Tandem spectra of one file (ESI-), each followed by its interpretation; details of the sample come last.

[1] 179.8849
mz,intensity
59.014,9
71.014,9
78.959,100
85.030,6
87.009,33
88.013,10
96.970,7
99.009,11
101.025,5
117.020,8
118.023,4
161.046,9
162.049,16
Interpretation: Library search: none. No formula scored well. RT 1.2 min. CE 40.

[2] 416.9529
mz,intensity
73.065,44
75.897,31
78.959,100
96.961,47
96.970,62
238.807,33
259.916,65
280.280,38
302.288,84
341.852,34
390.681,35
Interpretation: Likely inorganic or metal-containing ion. The spectrum may be mixed. RT 1.1 min. CE 40.

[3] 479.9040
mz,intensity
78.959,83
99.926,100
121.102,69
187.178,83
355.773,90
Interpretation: Likely inorganic or metal-containing ion. RT 1.1 min. CE 40.

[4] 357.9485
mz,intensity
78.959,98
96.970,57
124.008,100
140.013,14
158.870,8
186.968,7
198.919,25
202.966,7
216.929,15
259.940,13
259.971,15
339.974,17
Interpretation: Likely inorganic or metal-containing ion. RT 1.2 min. CE 40.

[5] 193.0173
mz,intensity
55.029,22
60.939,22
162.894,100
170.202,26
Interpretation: Likely inorganic or metal-containing ion. The spectrum may be mixed. RT 0.1 min. CE 40.

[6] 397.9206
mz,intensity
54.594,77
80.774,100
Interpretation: Likely inorganic or metal-containing ion. A better scan would help confirm this. RT 0.8 min. CE 40.

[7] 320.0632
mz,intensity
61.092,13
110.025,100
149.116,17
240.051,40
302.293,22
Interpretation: Best ion formula, uncertain: C11H14NO10-. RT 1.0 min. CE 40.
Chance of each structure for C11H15NO10 [M-H]-: O=C(O)CCC(NC(=O)C(O)(CC(=O)O)CC(=O)O)C(=O)O (0.38) | other (0.62)
Assigned peaks: 110.025: C5H4NO2- | 240.051: C10H10NO6- (CH4O4 lost)

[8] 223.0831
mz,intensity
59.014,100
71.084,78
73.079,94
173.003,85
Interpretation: Best ion formula, uncertain: C8H15O7-. Some main peaks are unassigned, so the spectrum may be mixed. The spectrum may be mixed. RT 0.8 min. CE 40.

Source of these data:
Source: Mus musculus
MS platform: Thermo Q Exactive HF hybrid Orbitrap
Study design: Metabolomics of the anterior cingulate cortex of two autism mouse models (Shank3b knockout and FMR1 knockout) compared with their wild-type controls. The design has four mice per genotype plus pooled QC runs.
Material: anterior cingulate cortex
Genotype: wild type
Strain: FVB129 (wild-type control for FMR1)
This injection: chromatography: Reversed phase; Thermo Hypersil GOLD aQ (100 x 2.1mm,1.9um); sample source: Anterior Cingulate Cortex
Study: Metabolic analysis of Anterior Cingulate Cortex in two Autism Spectrum Disorder mouse models
Accession: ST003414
